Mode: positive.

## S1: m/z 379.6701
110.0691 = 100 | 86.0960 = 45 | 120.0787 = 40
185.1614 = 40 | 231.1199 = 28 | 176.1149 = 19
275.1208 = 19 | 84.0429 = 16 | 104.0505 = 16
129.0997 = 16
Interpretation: By mass alone: 86.0960 C5H12N+. Elutes at 3.5 min.

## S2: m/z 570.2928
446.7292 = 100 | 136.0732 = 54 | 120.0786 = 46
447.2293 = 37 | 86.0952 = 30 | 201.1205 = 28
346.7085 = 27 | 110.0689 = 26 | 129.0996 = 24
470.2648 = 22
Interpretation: By mass alone: 86.0952 C5H12N+. Elutes at 3.6 min.

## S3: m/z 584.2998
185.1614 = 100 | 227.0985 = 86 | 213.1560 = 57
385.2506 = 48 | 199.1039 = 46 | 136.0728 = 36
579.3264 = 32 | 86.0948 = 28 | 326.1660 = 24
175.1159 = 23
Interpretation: Not annotated. Elutes at 3.5 min.

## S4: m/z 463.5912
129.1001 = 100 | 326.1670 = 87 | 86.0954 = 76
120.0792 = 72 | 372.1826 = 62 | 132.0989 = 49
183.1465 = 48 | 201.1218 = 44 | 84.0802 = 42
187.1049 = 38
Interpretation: By mass alone: 86.0954 C5H12N+, 84.0802 C5H10N+. Elutes at 3.5 min.

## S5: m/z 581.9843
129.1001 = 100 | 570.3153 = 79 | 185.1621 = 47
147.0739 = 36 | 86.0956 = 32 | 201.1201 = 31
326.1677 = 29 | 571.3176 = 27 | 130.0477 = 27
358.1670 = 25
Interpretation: By mass alone: 86.0956 C5H12N+. Elutes at 3.5 min.

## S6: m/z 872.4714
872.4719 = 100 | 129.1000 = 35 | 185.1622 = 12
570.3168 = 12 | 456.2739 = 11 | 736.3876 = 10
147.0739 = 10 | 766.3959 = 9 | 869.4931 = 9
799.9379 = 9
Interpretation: No confident match or formula. Elutes at 3.5 min.

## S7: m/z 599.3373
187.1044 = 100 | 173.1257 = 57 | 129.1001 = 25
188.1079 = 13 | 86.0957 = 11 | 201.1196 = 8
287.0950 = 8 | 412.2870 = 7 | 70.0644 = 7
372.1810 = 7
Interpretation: By mass alone: 86.0957 C5H12N+, 70.0644 C4H8N+. Elutes at 3.5 min.

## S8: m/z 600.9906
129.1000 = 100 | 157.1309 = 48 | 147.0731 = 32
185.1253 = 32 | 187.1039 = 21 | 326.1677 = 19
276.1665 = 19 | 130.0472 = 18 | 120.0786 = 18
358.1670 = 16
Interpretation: Unassigned. Elutes at 3.5 min.

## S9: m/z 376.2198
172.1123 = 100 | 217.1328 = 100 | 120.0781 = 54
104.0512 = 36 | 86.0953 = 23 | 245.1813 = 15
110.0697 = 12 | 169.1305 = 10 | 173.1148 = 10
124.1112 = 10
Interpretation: By mass alone: 172.1123 C12H14N+, 124.1112 C8H14N+, 86.0953 C5H12N+. Elutes at 3.4 min.

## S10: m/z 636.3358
129.0994 = 100 | 136.0738 = 35 | 147.0739 = 34
120.0793 = 33 | 86.0959 = 28 = C5H12N+ | 201.1211 = 28
298.1343 = 27 | 185.1619 = 22 | 502.2931 = 19
130.0474 = 18
Interpretation: Tentative composition C34H46N5O7+. This spectrum alone may not be enough to confirm it. Elutes at 3.5 min.

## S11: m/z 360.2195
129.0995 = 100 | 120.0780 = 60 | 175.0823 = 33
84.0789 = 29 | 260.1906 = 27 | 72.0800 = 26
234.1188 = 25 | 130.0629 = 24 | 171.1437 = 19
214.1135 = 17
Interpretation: By mass alone: 72.0800 C4H10N+. Elutes at 3.4 min.

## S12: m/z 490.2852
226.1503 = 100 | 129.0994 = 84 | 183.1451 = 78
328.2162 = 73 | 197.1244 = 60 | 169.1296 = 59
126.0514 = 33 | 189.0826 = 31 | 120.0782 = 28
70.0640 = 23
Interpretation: By mass alone: 70.0640 C4H8N+. Elutes at 3.4 min.

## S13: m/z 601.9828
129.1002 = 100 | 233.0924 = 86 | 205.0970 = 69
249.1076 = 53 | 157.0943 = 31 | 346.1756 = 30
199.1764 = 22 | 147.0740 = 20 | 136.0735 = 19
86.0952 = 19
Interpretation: By mass alone: 86.0952 C5H12N+. Elutes at 3.3 min.

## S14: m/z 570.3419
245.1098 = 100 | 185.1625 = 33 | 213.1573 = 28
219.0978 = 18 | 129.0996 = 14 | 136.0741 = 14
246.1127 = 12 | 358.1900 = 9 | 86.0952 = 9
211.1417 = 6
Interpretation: By mass alone: 86.0952 C5H12N+. Elutes at 3.3 min.

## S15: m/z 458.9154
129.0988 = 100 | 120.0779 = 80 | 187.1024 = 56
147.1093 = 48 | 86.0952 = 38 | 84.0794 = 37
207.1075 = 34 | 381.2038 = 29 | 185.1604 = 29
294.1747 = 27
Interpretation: By mass alone: 86.0952 C5H12N+. Elutes at 3.4 min.

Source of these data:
Species: Solanum tuberosum
Acquired on: maXis
Study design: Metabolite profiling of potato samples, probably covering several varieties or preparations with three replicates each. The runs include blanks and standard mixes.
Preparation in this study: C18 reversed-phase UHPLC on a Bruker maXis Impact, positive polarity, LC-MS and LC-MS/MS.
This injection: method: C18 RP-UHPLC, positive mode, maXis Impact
Study: Food potato 2018
Repository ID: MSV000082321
